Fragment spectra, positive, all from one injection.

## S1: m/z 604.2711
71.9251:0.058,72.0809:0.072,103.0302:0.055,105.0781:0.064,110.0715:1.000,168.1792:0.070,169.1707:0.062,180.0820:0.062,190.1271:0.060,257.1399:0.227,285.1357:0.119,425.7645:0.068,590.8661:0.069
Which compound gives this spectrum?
Best ion formula, uncertain: C27H38N7O9+. Retention time: 1.5 min.
Annotated peaks: 285.1357 = C15H17N4O2+; 257.1399 = C14H17N4O+; 169.1707 = C10H21N2+; 110.0715 = C5H8N3+; 72.0809 = C4H10N+

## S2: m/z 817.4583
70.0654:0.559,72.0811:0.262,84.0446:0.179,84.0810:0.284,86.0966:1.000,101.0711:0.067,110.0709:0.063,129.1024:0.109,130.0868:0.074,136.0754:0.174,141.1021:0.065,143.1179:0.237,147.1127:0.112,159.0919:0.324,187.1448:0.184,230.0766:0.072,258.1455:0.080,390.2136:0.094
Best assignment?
By mass alone: 159.0919 C10H11N2+, 147.1127 C6H15N2O2+, 143.1179 C7H15N2O+, 141.1021 C7H13N2O+, 130.0868 C6H12NO2+, 129.1024 C6H13N2O+, 110.0709 C5H8N3+, 101.0711 C4H9N2O+, 86.0966 C5H12N+, 84.0810 C5H10N+, 84.0446 C4H6NO+, 72.0811 C4H10N+, 70.0654 C4H8N+. Often a marker: 159.0919 (tryptophan immonium), 86.0966 (leucine or isoleucine immonium), 84.0810 (lysine or pipecolate immonium); isomers are possible. No formula scored well. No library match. Retention time: 2.8 min.

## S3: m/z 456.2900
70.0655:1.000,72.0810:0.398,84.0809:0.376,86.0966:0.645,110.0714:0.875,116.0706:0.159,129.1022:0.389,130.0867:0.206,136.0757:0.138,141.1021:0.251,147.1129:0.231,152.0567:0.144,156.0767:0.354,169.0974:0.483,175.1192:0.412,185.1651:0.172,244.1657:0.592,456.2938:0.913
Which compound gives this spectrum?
By mass alone: 169.0974 C8H13N2O2+, 156.0767 C6H10N3O2+, 147.1129 C6H15N2O2+, 141.1021 C7H13N2O+, 136.0757 C8H10NO+, 130.0867 C6H12NO2+, 129.1022 C6H13N2O+, 116.0706 C5H10NO2+, 110.0714 C5H8N3+, 86.0966 C5H12N+, 84.0809 C5H10N+, 72.0810 C4H10N+, 70.0655 C4H8N+. Often a marker: 110.0714 (histidine immonium), 86.0966 (leucine or isoleucine immonium), 84.0809 (lysine or pipecolate immonium); isomers are possible. No formula scored well. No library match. Retention time: 0.4 min.

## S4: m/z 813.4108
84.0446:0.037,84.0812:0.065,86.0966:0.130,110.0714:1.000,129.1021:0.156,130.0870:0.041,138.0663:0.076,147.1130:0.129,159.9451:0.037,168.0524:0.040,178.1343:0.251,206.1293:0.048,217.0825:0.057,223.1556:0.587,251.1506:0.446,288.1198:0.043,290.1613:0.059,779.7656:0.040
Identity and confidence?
Best ion formula, uncertain: C34H57N10O13+. Retention time: 0.4 min.
Annotated peaks: 251.1506 = C12H19N4O2+; 223.1556 = C11H19N4O+; 206.1293 = C11H16N3O+; 178.1343 = C10H16N3+; 168.0524 = C5H6N5O2+; 147.1130 = C6H15N2O2+; 138.0663 = C6H8N3O+; 130.0870 = C6H12NO2+; 129.1021 = C6H13N2O+; 110.0714 = C5H8N3+; 86.0966 = C5H12N+; 84.0812 = C5H10N+

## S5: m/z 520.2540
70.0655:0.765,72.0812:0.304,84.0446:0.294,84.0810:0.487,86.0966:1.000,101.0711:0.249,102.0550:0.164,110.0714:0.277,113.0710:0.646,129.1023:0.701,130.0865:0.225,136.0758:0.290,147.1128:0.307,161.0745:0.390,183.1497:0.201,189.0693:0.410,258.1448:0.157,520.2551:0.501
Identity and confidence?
C20H38N7O7S+; most likely C20H37N7O7S as [M+H]+. No structure assigned. This scan alone may not settle the call. Retention time: 2.3 min.
Annotated peaks: 520.2551 = C20H38N7O7S+ (precursor); 258.1448 = C11H20N3O4+; 183.1497 = C10H19N2O+; 161.0745 = C6H13N2OS+; 147.1128 = C6H15N2O2+; 136.0758 = C8H10NO+; 130.0865 = C6H12NO2+; 129.1023 = C6H13N2O+; 113.0710 = C5H9N2O+; 110.0714 = C5H8N3+; 102.0550 = C4H8NO2+; 101.0711 = C4H9N2O+; 86.0966 = C5H12N+; 84.0810 = C5H10N+; 84.0446 = C4H6NO+; 72.0812 = C4H10N+; 70.0655 = C4H8N+
Candidates for C20H37N7O7S [M+H]+, with the chance of each: 0.19 CSCCC(NC(=O)CN)C(=O)NCC(=O)NC(CCC(N)=O)C(=O)NC(CCCCN)C(=O)O (in silico); 0.81 not listed

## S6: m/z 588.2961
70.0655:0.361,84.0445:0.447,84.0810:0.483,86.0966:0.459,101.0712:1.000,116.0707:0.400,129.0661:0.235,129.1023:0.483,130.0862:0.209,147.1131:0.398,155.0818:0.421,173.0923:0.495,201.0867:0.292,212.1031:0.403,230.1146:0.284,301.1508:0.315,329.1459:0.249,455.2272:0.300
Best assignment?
C24H42N7O10+; most likely C24H41N7O10 as [M+H]+. No structure assigned. Retention time: 0.5 min.
Annotated peaks: 212.1031 = C9H14N3O3+; 201.0867 = C8H13N2O4+; 173.0923 = C7H13N2O3+; 155.0818 = C7H11N2O2+; 147.1131 = C6H15N2O2+; 130.0862 = C6H12NO2+; 129.1023 = C6H13N2O+; 129.0661 = C5H9N2O2+; 116.0707 = C5H10NO2+; 101.0712 = C4H9N2O+; 86.0966 = C5H12N+; 84.0810 = C5H10N+; 84.0445 = C4H6NO+; 70.0655 = C4H8N+

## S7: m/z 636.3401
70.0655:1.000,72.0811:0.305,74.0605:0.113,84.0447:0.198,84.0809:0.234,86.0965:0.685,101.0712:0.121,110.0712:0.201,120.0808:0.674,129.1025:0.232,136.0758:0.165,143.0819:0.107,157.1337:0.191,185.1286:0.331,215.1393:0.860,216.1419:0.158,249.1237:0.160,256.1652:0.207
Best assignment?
By mass alone: 157.1337 C8H17N2O+, 143.0819 C6H11N2O2+, 136.0758 C8H10NO+, 129.1025 C6H13N2O+, 120.0808 C8H10N+, 110.0712 C5H8N3+, 101.0712 C4H9N2O+, 86.0965 C5H12N+, 84.0809 C5H10N+, 84.0447 C4H6NO+, 74.0605 C3H8NO+, 72.0811 C4H10N+, 70.0655 C4H8N+. Often a marker: 136.0758 (tyrosine immonium), 120.0808 (phenylalanine immonium), 110.0712 (histidine immonium); isomers are possible. No formula scored well. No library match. Retention time: 2.5 min.

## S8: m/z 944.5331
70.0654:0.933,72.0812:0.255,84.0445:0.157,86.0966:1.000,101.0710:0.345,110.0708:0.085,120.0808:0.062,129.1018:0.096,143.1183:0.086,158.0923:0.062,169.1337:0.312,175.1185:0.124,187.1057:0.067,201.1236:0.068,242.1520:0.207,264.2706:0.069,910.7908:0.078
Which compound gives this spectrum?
Best ion formula, uncertain: C43H70N13O11+. Retention time: 3.0 min.
Annotated peaks: 201.1236 = C9H17N2O3+; 175.1185 = C6H15N4O2+; 169.1337 = C9H17N2O+; 158.0923 = C6H12N3O2+; 143.1183 = C7H15N2O+; 129.1018 = C6H13N2O+; 120.0808 = C8H10N+; 110.0708 = C5H8N3+; 101.0710 = C4H9N2O+; 86.0966 = C5H12N+; 84.0445 = C4H6NO+; 72.0812 = C4H10N+; 70.0654 = C4H8N+

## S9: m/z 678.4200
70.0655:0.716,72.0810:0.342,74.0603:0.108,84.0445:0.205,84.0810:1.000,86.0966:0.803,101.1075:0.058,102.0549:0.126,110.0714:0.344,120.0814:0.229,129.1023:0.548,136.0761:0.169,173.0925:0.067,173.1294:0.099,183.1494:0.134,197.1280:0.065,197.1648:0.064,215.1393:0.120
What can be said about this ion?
Best ion formula, uncertain: C33H56N7O8+. Retention time: 2.8 min.
Annotated peaks: 215.1393 = C10H19N2O3+; 197.1648 = C11H21N2O+; 197.1280 = C10H17N2O2+; 183.1494 = C10H19N2O+; 173.1294 = C8H17N2O2+; 173.0925 = C7H13N2O3+; 136.0761 = C8H10NO+; 129.1023 = C6H13N2O+; 120.0814 = C8H10N+; 110.0714 = C5H8N3+; 102.0549 = C4H8NO2+; 101.1075 = C5H13N2+; 86.0966 = C5H12N+; 84.0810 = C5H10N+; 84.0445 = C4H6NO+; 74.0603 = C3H8NO+; 72.0810 = C4H10N+; 70.0655 = C4H8N+

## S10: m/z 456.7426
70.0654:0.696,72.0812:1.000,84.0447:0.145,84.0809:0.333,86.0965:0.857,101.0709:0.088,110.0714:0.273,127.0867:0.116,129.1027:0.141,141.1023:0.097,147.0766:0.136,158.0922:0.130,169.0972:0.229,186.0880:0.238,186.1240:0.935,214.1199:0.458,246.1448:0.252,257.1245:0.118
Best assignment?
By mass alone: 169.0972 C8H13N2O2+, 158.0922 C6H12N3O2+, 147.0766 C5H11N2O3+, 141.1023 C7H13N2O+, 129.1027 C6H13N2O+, 127.0867 C6H11N2O+, 110.0714 C5H8N3+, 101.0709 C4H9N2O+, 86.0965 C5H12N+, 84.0809 C5H10N+, 84.0447 C4H6NO+, 72.0812 C4H10N+, 70.0654 C4H8N+. Often a marker: 110.0714 (histidine immonium), 86.0965 (leucine or isoleucine immonium), 84.0809 (lysine or pipecolate immonium); isomers are possible. No formula scored well. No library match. Retention time: 0.8 min.

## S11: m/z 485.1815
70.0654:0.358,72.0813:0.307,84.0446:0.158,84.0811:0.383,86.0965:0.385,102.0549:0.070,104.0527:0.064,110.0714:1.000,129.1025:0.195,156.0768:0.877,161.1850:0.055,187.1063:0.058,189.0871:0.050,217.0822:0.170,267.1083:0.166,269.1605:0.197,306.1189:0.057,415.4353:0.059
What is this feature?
By mass alone: 156.0768 C6H10N3O2+, 129.1025 C6H13N2O+, 110.0714 C5H8N3+, 102.0549 C4H8NO2+, 86.0965 C5H12N+, 84.0811 C5H10N+, 84.0446 C4H6NO+, 72.0813 C4H10N+, 70.0654 C4H8N+. Often a marker: 110.0714 (histidine immonium), 86.0965 (leucine or isoleucine immonium), 84.0811 (lysine or pipecolate immonium); isomers are possible. Formula candidates: C27H25N4O5+, score 0.12. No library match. Retention time: 1.9 min.

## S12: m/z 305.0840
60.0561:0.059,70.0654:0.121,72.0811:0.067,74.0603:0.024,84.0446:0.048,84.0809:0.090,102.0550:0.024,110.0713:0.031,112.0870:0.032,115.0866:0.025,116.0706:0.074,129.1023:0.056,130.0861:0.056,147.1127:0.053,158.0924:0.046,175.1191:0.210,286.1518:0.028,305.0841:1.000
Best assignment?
By mass alone: 158.0924 C6H12N3O2+, 130.0861 C6H12NO2+, 116.0706 C5H10NO2+, 115.0866 C5H11N2O+, 112.0870 C5H10N3+, 110.0713 C5H8N3+, 102.0550 C4H8NO2+, 84.0809 C5H10N+, 84.0446 C4H6NO+, 74.0603 C3H8NO+, 72.0811 C4H10N+, 70.0654 C4H8N+. Often a marker: 84.0809 (lysine or pipecolate immonium), 84.0446 (glutamate or glutamine fragment), 70.0654 (proline immonium); isomers are possible. No formula scored well. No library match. Retention time: 0.3 min.

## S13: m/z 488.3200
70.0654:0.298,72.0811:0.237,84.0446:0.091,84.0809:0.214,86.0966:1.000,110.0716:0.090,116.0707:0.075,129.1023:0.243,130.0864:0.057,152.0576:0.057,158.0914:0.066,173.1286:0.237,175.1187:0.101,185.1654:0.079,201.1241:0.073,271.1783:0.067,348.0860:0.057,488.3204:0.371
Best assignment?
By mass alone: 173.1286 C8H17N2O2+, 130.0864 C6H12NO2+, 129.1023 C6H13N2O+, 116.0707 C5H10NO2+, 110.0716 C5H8N3+, 86.0966 C5H12N+, 84.0809 C5H10N+, 84.0446 C4H6NO+, 72.0811 C4H10N+, 70.0654 C4H8N+. Often a marker: 86.0966 (leucine or isoleucine immonium), 84.0809 (lysine or pipecolate immonium), 70.0654 (proline immonium); isomers are possible. No formula scored well. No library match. Retention time: 0.9 min.

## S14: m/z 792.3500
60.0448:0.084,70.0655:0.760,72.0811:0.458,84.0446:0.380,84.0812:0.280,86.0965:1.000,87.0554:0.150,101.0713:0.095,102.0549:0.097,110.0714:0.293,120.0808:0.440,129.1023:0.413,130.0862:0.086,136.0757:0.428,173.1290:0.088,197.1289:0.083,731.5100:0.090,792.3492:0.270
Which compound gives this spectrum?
C37H51N7NaO11+; most likely C37H51N7O11 as [M+Na]+. No structure assigned. This ion alone may not settle the call. Retention time: 3.0 min.
Annotated peaks: 792.3492 = C37H51N7NaO11+ (precursor); 197.1289 = C10H17N2O2+; 173.1290 = C8H17N2O2+; 136.0757 = C8H10NO+; 130.0862 = C6H12NO2+; 129.1023 = C6H13N2O+; 120.0808 = C8H10N+; 110.0714 = C5H8N3+; 102.0549 = C4H8NO2+; 101.0713 = C4H9N2O+; 87.0554 = C3H7N2O+; 86.0965 = C5H12N+; 84.0812 = C5H10N+; 84.0446 = C4H6NO+; 72.0811 = C4H10N+; 70.0655 = C4H8N+; 60.0448 = C2H6NO+

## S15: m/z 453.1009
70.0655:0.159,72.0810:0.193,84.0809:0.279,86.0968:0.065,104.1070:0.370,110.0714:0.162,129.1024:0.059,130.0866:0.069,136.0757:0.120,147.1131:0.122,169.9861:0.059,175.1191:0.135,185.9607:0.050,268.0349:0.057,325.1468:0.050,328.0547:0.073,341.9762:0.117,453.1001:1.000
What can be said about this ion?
Likely glycerol-3-phosphoethanolamine, NCCOP(=O)(O)OCC(O)CO (C5H14NO6P, [2M+Na]+). Class: Glycerophospholipids. This ion alone may not settle the call. Retention time: 0.3 min.
Annotated peaks: 453.1001 = C10H28N2NaO12P2+ (precursor); 328.0547 = C6H20NO10P2+; 169.9861 = C2H5NO6P+; 147.1131 = C6H15N2O2+; 136.0757 = C8H10NO+; 130.0866 = C6H12NO2+; 129.1024 = C6H13N2O+; 104.1070 = C5H14NO+; 86.0968 = C5H12N+; 84.0809 = C5H10N+; 72.0810 = C4H10N+; 70.0655 = C4H8N+

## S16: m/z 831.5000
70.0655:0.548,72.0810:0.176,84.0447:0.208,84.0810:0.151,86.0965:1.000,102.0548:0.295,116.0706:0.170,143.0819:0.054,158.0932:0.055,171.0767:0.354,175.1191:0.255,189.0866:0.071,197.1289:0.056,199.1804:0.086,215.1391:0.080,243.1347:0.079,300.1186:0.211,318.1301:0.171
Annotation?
By mass alone: 171.0767 C7H11N2O3+, 143.0819 C6H11N2O2+, 116.0706 C5H10NO2+, 102.0548 C4H8NO2+, 86.0965 C5H12N+, 84.0810 C5H10N+, 84.0447 C4H6NO+, 72.0810 C4H10N+, 70.0655 C4H8N+. Often a marker: 86.0965 (leucine or isoleucine immonium), 84.0810 (lysine or pipecolate immonium), 84.0447 (glutamate or glutamine fragment); isomers are possible. No formula scored well. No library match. Retention time: 2.8 min.

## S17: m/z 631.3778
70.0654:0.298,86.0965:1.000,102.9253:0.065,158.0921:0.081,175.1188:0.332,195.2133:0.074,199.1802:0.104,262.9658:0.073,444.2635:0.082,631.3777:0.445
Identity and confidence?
C27H51N8O9+; most likely C27H50N8O9 as [M+H]+. No structure assigned. Class: Polypeptides. Retention time: 0.8 min.
Annotated peaks: 631.3777 = C27H51N8O9+ (precursor); 199.1802 = C11H23N2O+; 175.1188 = C6H15N4O2+; 158.0921 = C6H12N3O2+; 86.0965 = C5H12N+; 70.0654 = C4H8N+

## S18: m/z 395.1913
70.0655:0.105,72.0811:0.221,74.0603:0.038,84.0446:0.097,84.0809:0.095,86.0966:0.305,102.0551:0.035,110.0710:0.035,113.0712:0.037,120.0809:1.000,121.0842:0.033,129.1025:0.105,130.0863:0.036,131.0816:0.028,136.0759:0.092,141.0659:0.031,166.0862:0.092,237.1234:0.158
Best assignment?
C18H27N4O6+; most likely C18H26N4O6 as [M+H]+. No structure assigned. This scan alone may not settle the call. Retention time: 1.1 min.
Annotated peaks: 237.1234 = C12H17N2O3+; 166.0862 = C9H12NO2+; 136.0759 = C8H10NO+; 129.1025 = C6H13N2O+; 120.0809 = C8H10N+; 86.0966 = C5H12N+; 84.0809 = C5H10N+; 84.0446 = C4H6NO+; 72.0811 = C4H10N+; 70.0655 = C4H8N+

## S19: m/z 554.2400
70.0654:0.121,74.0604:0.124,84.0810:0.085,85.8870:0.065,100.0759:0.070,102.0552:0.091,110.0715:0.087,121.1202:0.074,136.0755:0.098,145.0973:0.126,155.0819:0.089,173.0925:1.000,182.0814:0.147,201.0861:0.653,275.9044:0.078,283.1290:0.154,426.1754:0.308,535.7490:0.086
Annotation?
By mass alone: 173.0925 C7H13N2O3+, 155.0819 C7H11N2O2+, 145.0973 C6H13N2O2+, 110.0715 C5H8N3+, 102.0552 C4H8NO2+, 100.0759 C5H10NO+, 84.0810 C5H10N+, 74.0604 C3H8NO+, 70.0654 C4H8N+. No formula scored well. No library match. Retention time: 0.7 min.

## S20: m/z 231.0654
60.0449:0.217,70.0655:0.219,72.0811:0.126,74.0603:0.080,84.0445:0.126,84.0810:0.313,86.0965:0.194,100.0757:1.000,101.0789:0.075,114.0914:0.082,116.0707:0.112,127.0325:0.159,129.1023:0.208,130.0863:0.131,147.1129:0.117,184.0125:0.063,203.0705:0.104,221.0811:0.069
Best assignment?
Neutral losses: CO to 203.0705. By mass alone: 116.0707 C5H10NO2+, 114.0914 C6H12NO+, 100.0757 C5H10NO+, 86.0965 C5H12N+, 84.0810 C5H10N+, 84.0445 C4H6NO+, 74.0603 C3H8NO+, 72.0811 C4H10N+, 70.0655 C4H8N+, 60.0449 C2H6NO+. Often a marker: 86.0965 (leucine or isoleucine immonium), 84.0810 (lysine or pipecolate immonium), 70.0655 (proline immonium); isomers are possible. No formula scored well. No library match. Retention time: 0.2 min.

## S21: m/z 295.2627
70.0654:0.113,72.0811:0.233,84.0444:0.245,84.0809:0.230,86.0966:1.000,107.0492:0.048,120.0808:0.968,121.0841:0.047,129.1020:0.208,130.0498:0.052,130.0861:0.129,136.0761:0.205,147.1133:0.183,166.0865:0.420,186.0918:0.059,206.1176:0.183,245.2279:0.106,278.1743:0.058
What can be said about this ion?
By mass alone: 86.0966 C5H12N+, 84.0809 C5H10N+, 84.0444 C4H6NO+, 72.0811 C4H10N+, 70.0654 C4H8N+. Often a marker: 86.0966 (leucine or isoleucine immonium), 84.0809 (lysine or pipecolate immonium), 84.0444 (glutamate or glutamine fragment); isomers are possible. No formula scored well. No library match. Retention time: 1.5 min.

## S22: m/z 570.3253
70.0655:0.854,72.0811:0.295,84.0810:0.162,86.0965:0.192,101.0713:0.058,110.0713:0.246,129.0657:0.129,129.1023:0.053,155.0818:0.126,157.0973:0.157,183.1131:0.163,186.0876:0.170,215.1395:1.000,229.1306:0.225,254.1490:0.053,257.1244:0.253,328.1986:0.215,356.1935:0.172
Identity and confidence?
Best ion formula, uncertain: C25H44N7O8+. Retention time: 2.1 min.
Annotated peaks: 356.1935 = C15H26N5O5+; 328.1986 = C14H26N5O4+; 229.1306 = C9H17N4O3+; 215.1395 = C10H19N2O3+; 186.0876 = C7H12N3O3+; 183.1131 = C9H15N2O2+; 157.0973 = C7H13N2O2+; 155.0818 = C7H11N2O2+; 129.1023 = C6H13N2O+; 129.0657 = C5H9N2O2+; 110.0713 = C5H8N3+; 101.0713 = C4H9N2O+; 86.0965 = C5H12N+; 84.0810 = C5H10N+; 72.0811 = C4H10N+; 70.0655 = C4H8N+

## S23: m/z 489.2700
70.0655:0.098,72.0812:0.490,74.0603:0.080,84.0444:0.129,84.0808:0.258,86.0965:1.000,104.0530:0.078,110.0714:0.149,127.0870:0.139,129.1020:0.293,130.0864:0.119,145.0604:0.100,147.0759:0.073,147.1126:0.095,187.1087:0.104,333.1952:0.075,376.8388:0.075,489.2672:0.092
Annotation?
By mass alone: 147.1126 C6H15N2O2+, 145.0604 C5H9N2O3+, 130.0864 C6H12NO2+, 127.0870 C6H11N2O+, 110.0714 C5H8N3+, 86.0965 C5H12N+, 84.0808 C5H10N+, 84.0444 C4H6NO+, 74.0603 C3H8NO+, 72.0812 C4H10N+, 70.0655 C4H8N+. Often a marker: 86.0965 (leucine or isoleucine immonium), 84.0808 (lysine or pipecolate immonium); isomers are possible. No formula scored well. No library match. Retention time: 1.1 min.

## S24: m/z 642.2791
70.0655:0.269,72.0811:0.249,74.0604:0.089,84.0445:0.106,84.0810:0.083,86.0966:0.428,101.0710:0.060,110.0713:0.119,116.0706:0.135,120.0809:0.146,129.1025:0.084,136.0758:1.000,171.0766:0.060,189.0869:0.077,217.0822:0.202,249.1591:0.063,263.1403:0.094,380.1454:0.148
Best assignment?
C28H44N5O10S+; most likely C28H43N5O10S as [M+H]+. No structure assigned. Class: Polypeptides. Retention time: 3.0 min.
Annotated peaks: 263.1403 = C14H19N2O3+; 249.1591 = C14H21N2O2+; 217.0822 = C8H13N2O5+; 189.0869 = C7H13N2O4+; 171.0766 = C7H11N2O3+; 136.0758 = C8H10NO+; 129.1025 = C6H13N2O+; 120.0809 = C8H10N+; 116.0706 = C5H10NO2+; 110.0713 = C5H8N3+; 101.0710 = C4H9N2O+; 86.0966 = C5H12N+; 84.0810 = C5H10N+; 84.0445 = C4H6NO+; 74.0604 = C3H8NO+; 72.0811 = C4H10N+; 70.0655 = C4H8N+

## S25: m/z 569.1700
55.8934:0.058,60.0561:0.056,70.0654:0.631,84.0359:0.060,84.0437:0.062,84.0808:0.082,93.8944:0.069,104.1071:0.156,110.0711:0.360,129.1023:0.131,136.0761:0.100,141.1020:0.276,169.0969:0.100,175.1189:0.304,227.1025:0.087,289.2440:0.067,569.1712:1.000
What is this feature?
By mass alone: 136.0761 C8H10NO+, 129.1023 C6H13N2O+, 110.0711 C5H8N3+, 104.1071 C5H14NO+, 84.0808 C5H10N+, 70.0654 C4H8N+. Often a marker: 136.0761 (tyrosine immonium), 110.0711 (histidine immonium), 104.1071 (choline); isomers are possible. Formula candidates: C19H25N10O11+, score 0.14. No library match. Retention time: 0.3 min.

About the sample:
Organism or sample type: Mus musculus
MS platform: Q Exactive
Preparation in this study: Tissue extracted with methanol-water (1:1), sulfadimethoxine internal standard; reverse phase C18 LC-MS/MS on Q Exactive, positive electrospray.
Extract: methanol-water (1:1)
Material: colon
Method: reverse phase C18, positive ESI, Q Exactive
Data set: ABX 3D Mouse Plates 1-16
Accession: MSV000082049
